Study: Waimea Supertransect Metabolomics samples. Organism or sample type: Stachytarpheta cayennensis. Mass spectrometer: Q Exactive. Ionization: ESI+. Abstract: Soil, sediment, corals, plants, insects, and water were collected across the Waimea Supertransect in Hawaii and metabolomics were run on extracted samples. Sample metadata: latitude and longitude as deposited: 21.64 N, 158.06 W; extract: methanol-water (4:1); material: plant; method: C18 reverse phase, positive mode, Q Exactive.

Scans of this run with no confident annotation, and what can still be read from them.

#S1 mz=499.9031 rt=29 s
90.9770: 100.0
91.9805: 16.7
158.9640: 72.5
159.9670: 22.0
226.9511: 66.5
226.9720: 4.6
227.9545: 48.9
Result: Likely inorganic or metal-containing ion. (p = 0.80)

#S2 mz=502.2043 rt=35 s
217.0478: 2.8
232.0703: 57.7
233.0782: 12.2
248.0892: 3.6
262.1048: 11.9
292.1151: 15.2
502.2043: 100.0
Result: C24H33NNaO9+; most likely C24H33NO9 as [M+Na]+. No structure assigned. (p = 0.79).
Fragment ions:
  502.2043 = C24H33NNaO9+ (precursor)
  262.1048 = C12H17NNaO4+
  248.0892 = C11H15NNaO4+
  233.0782 = C11H14NaO4+
  232.0703 = C11H13NaO4+•
  217.0478 = C10H10NaO4+
Possible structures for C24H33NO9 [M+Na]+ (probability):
  COc1cc(C(NCCO)C(CO)Oc2c(OC)cc(C=CCO)cc2OC)cc(OC)c1O (in silico) 20%
  not listed 80%

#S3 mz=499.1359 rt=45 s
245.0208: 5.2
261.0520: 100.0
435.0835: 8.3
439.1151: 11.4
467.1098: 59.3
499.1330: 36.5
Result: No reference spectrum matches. Formula candidates: C22H28O11P+ 0.48; C27H24NaO8+ 0.40; C24H28KO9+ 0.11. Losses from the precursor: C2H4O2 to 439.1151.

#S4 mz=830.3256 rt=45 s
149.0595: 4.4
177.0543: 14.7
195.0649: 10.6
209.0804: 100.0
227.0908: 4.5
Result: Best ion formula, uncertain: C34H56NO22+. This ion alone may not settle the call. (p = 0.71).
Fragment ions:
  227.0908 = C11H15O5+
  209.0804 = C11H13O4+
  195.0649 = C10H11O4+
  177.0543 = C10H9O3+
  149.0595 = C9H9O2+

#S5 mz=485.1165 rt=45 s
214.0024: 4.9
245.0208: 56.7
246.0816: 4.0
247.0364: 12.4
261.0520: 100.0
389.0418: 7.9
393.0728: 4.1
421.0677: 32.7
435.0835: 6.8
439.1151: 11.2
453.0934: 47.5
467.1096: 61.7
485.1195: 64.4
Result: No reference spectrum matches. Formula candidates: C20H27ClNaO10+ 0.26.

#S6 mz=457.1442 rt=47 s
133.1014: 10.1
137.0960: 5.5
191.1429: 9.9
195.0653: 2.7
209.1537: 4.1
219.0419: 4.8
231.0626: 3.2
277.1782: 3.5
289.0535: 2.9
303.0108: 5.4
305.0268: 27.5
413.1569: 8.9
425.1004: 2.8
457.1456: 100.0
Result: Best ion formula, uncertain: C22H26NaO9+. (p = 0.63).
Fragment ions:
  457.1456 = C22H26NaO9+ (precursor)
  413.1569 = C21H26NaO7+
  305.0268 = C12H10NaO8+
  303.0108 = C12H8NaO8+
  289.0535 = C9H14NaO9+
  231.0626 = C11H12NaO4+
  219.0419 = C13H8NaO2+
  209.1537 = C13H21O2+
  195.0653 = C10H11O4+
  191.1429 = C13H19O+
  137.0960 = C9H13O+
  133.1014 = C10H13+

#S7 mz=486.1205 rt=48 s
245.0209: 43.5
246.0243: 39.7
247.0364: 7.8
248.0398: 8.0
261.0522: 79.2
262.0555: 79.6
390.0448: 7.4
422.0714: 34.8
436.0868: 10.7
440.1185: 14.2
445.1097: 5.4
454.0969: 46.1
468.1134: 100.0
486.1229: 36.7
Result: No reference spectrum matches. Formula candidates: C18H25NNaO13+ 0.71. The first would be C18H25NO13 as [M+Na]+. Under C18H25NNaO13+: fragments: 468.1134 C18H23NNaO12+, 454.0969 C17H21NNaO12+, 440.1185 C17H23NNaO11+, 262.0555 C9H12NO8+, 248.0398 C8H10NO8+, 246.0243 C8H8NO8+.

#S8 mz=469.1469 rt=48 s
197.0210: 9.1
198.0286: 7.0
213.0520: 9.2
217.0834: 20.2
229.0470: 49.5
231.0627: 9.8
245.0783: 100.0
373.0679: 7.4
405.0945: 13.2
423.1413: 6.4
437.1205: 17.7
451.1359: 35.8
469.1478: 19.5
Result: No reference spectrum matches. Formula candidates: C23H26NaO9+ 0.69. The first would be C23H26O9 as [M+Na]+. Under C23H26NaO9+: assigned ions: 451.1359 C23H24NaO8+, 437.1205 C22H22NaO8+, 423.1413 C22H24NaO7+, 245.0783 C12H14NaO4+, 231.0627 C11H12NaO4+, 229.0470 C11H10NaO4+, 217.0834 C11H14NaO3+, 213.0520 C11H10NaO3+, 197.0210 C10H6NaO3+.

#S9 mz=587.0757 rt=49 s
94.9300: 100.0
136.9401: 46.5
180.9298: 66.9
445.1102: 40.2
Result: Likely inorganic or metal-containing ion. (p = 0.80)

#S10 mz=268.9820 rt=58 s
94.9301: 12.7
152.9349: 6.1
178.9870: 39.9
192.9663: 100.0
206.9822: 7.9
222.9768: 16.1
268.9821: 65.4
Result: Likely inorganic or metal-containing ion. (p = 0.80)

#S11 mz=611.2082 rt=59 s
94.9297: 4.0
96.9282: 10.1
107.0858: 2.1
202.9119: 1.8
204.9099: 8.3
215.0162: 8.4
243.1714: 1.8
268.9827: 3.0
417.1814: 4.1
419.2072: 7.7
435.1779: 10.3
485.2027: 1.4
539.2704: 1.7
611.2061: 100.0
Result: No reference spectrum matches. No confident formula. Losses from the precursor: C6H8O6 to 435.1779.

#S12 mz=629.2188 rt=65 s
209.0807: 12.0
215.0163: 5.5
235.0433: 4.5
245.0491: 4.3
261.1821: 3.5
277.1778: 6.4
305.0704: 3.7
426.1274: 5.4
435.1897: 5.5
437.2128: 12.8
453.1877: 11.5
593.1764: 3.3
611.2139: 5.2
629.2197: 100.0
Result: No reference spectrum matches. No confident formula. Losses from the precursor: C6H8O6 to 453.1877.

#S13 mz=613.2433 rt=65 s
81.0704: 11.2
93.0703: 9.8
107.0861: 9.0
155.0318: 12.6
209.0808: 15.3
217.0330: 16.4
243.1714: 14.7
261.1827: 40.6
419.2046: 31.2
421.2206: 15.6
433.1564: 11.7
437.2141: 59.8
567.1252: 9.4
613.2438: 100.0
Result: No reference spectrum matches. No confident formula.

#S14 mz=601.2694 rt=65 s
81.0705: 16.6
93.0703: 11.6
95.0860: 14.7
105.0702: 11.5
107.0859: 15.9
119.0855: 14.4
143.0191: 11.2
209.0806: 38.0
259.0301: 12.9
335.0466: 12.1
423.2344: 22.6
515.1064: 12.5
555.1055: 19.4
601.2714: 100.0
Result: Best ion formula, uncertain: C38H37N2O5+. (p = 0.58).
Fragment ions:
  601.2714 = C38H37N2O5+ (precursor)
  209.0806 = C11H13O4+
  119.0855 = C9H11+
  107.0859 = C8H11+
  105.0702 = C8H9+
  95.0860 = C7H11+
  93.0703 = C7H9+
  81.0705 = C6H9+
Possible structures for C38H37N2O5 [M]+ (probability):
  CCN(CC)c1ccc2c(-c3ccccc3C(=O)Oc3ccc4c(C)cc(=O)oc4c3)c3ccc(=[N+](CC)CC)cc-3oc2c1 31%
  not listed 69%

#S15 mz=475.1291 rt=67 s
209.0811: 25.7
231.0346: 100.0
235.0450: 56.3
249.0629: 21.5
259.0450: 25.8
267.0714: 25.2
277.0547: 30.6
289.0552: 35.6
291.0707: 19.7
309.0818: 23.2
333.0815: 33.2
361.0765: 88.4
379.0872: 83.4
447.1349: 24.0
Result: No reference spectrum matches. No confident formula. Losses from the precursor: CO to 447.1349.

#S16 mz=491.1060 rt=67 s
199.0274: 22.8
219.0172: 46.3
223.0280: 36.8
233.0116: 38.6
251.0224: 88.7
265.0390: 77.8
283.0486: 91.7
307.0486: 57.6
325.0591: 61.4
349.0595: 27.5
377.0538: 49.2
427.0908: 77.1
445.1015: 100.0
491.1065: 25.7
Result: Likely metal adduct ion. (p = 0.52)

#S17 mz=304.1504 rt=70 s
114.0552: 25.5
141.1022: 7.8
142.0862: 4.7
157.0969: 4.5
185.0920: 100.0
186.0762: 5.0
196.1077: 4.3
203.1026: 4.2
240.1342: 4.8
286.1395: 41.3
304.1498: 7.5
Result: [M+H]+ of C12H21N3O6; best candidate, uncertain: Nicotianamine, NC(CCNC(CCN1CCC1C(=O)O)C(=O)O)C(=O)O. Class: Carboxylic acids and derivatives. (p = 0.51).
Fragment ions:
  304.1498 = C12H22N3O6+ (precursor)
  286.1395 = C12H20N3O5+
  240.1342 = C11H18N3O3+
  203.1026 = C8H15N2O4+
  196.1077 = C9H14N3O2+
  186.0762 = C8H12NO4+
  185.0920 = C8H13N2O3+
  157.0969 = C7H13N2O2+
  142.0862 = C7H12NO2+
  141.1022 = C7H13N2O+
  114.0552 = C5H8NO2+
Possible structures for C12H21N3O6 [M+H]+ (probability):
  Nicotianamine, NC(CCNC(CCN1CCC1C(=O)O)C(=O)O)C(=O)O 51%
  not listed 49%

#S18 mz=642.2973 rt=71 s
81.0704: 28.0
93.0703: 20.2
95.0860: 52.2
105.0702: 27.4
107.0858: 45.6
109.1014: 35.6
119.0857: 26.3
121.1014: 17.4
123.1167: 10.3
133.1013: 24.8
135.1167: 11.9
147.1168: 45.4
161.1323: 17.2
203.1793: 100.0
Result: C27H48NO16+; most likely C27H44O16 as [M+NH4]+. No structure assigned. (p = 0.74).
Fragment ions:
  203.1793 = C15H23+
  161.1323 = C12H17+
  147.1168 = C11H15+
  135.1167 = C10H15+
  133.1013 = C10H13+
  123.1167 = C9H15+
  121.1014 = C9H13+
  119.0857 = C9H11+
  109.1014 = C8H13+
  107.0858 = C8H11+
  105.0702 = C8H9+
  95.0860 = C7H11+
  93.0703 = C7H9+
  81.0704 = C6H9+

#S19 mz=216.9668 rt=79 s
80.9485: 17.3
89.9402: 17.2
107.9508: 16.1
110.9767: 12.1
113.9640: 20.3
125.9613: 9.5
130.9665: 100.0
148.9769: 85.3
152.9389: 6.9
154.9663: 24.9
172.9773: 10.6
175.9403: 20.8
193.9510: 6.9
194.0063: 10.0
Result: Likely inorganic or metal-containing ion. (p = 0.65)

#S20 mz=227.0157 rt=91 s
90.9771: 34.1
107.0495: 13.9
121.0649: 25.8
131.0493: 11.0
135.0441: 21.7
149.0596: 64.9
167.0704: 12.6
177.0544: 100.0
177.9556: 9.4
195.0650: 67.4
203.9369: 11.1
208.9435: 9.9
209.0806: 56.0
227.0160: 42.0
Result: Best ion formula, uncertain: C7H8NaO7+. Some main peaks are unassigned, so the spectrum may be mixed.

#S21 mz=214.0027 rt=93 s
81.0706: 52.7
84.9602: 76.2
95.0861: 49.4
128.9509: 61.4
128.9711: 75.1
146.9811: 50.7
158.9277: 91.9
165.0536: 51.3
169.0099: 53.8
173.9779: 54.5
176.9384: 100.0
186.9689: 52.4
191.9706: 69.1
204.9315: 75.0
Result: Likely inorganic or metal-containing ion. (p = 0.65)

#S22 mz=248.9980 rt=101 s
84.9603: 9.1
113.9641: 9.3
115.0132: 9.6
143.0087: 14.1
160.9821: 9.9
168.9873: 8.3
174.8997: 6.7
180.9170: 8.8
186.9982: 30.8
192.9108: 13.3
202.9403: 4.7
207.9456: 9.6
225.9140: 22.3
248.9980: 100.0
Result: Likely inorganic or metal-containing ion. (p = 0.80)

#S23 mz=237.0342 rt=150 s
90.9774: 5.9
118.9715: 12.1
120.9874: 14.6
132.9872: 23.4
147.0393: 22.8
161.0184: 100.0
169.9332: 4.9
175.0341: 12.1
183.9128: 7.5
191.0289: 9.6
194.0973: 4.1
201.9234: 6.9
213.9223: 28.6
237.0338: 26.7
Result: Likely inorganic or metal-containing ion. This scan alone may not settle the call. (p = 0.78)

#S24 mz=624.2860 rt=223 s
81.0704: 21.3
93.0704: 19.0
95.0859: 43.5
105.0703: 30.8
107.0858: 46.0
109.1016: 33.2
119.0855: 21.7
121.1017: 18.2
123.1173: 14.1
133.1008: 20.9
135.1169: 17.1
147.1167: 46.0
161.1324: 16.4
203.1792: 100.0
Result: C27H46NO15+; most likely C27H42O15 as [M+NH4]+. No structure assigned. (p = 0.78).
Fragment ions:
  203.1792 = C15H23+
  161.1324 = C12H17+
  147.1167 = C11H15+
  135.1169 = C10H15+
  133.1008 = C10H13+
  123.1173 = C9H15+
  121.1017 = C9H13+
  119.0855 = C9H11+
  109.1016 = C8H13+
  107.0858 = C8H11+
  105.0703 = C8H9+
  95.0859 = C7H11+
  93.0704 = C7H9+
  81.0704 = C6H9+

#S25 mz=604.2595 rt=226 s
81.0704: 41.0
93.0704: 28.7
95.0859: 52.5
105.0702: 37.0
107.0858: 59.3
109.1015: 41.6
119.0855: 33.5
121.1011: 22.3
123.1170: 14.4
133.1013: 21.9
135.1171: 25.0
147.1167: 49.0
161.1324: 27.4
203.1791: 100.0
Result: C27H42NO14+; most likely C27H38O14 as [M+NH4]+. No structure assigned. (p = 0.78).
Fragment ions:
  203.1791 = C15H23+
  161.1324 = C12H17+
  147.1167 = C11H15+
  135.1171 = C10H15+
  133.1013 = C10H13+
  123.1170 = C9H15+
  121.1011 = C9H13+
  119.0855 = C9H11+
  109.1015 = C8H13+
  107.0858 = C8H11+
  105.0702 = C8H9+
  95.0859 = C7H11+
  93.0704 = C7H9+
  81.0704 = C6H9+

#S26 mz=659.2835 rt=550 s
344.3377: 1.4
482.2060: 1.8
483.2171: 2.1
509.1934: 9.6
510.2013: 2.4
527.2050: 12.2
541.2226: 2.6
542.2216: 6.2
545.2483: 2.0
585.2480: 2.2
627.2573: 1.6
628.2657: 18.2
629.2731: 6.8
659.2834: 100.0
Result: C37H40N4NaO6+; most likely C37H40N4O6 as [M+Na]+. No structure assigned. Class: Tetrapyrroles and derivatives. (p = 0.71).
Fragment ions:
  659.2834 = C37H40N4NaO6+ (precursor)
  629.2731 = C36H38N4NaO5+
  628.2657 = C36H37N4NaO5+•
  627.2573 = C36H36N4NaO5+
  585.2480 = C34H34N4NaO4+
  541.2226 = C32H30N4NaO3+
  527.2050 = C31H28N4NaO3+
  510.2013 = C28H29N3NaO5+
  509.1934 = C30H30NaO6+
  482.2060 = C27H29N3NaO4+
Possible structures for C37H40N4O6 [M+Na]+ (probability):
  C=CC1=C(C)C2=CC3=NC(=C(CC(=O)OC)C4=NC(=CC5=NC(=CC1=N2)C(C)=C5CC)C(C)=C4C(=O)OC)C(CCC(=O)OC)C3C 19%
  C=Cc1c2[nH]c(c1C)C=C1NC(=C3c4[nH]c(c(C)c4C(=O)C3C(=O)OC)C=c3[nH]c(c(C=O)c3CC)=C2)C(CCC(=O)OCC)C1C 19%
  not listed 62%

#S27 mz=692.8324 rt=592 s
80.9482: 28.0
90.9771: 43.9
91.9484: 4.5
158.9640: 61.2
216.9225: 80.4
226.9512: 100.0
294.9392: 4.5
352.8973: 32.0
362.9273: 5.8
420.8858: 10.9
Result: Likely inorganic or metal-containing ion. (p = 0.80)

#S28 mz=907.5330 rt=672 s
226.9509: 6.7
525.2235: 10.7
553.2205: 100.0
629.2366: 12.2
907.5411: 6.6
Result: Best ion formula, uncertain: C55H72N4NaO6+. (p = 0.63).
Fragment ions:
  907.5411 = C55H72N4NaO6+ (precursor)
  629.2366 = C35H34N4NaO6+
  553.2205 = C33H30N4NaO3+
  525.2235 = C29H32N3NaO5+•
Possible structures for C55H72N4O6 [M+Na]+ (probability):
  Pheophytin-b, C=Cc1c(C)c2cc3nc(c4c5[nH]c(cc6nc(cc1[nH]2)C(C=O)=C6CC)c(C)c5C(=O)C4C(=O)OC)C(CCC(=O)OCC=C(C)CCCC(C)CCCC(C)CCCC(C)C)C3C 30%
  not listed 70%

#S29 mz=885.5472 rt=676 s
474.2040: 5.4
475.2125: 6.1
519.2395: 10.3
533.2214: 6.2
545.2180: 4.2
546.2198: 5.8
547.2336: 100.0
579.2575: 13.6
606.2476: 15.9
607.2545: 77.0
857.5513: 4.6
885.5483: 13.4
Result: [M+H]+ of C55H72N4O6; a weak lead is Pheophytin-b, C=Cc1c(C)c2cc3nc(c4c5[nH]c(cc6nc(cc1[nH]2)C(C=O)=C6CC)c(C)c5C(=O)C4C(=O)OC)C(CCC(=O)OCC=C(C)CCCC(C)CCCC(C)CCCC(C)C)C3C or something close to it. Class: Tetrapyrroles and derivatives. (p = 0.51).
Fragment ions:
  885.5483 = C55H73N4O6+ (precursor)
  607.2545 = C35H35N4O6+
  606.2476 = C35H34N4O6+•
  547.2336 = C33H31N4O4+
  545.2180 = C33H29N4O4+
  519.2395 = C32H31N4O3+
  474.2040 = C27H28N3O5+
Possible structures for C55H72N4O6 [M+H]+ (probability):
  Pheophytin-b, C=Cc1c(C)c2cc3nc(c4c5[nH]c(cc6nc(cc1[nH]2)C(C=O)=C6CC)c(C)c5C(=O)C4C(=O)OC)C(CCC(=O)OCC=C(C)CCCC(C)CCCC(C)CCCC(C)C)C3C 38%
  not listed 62%
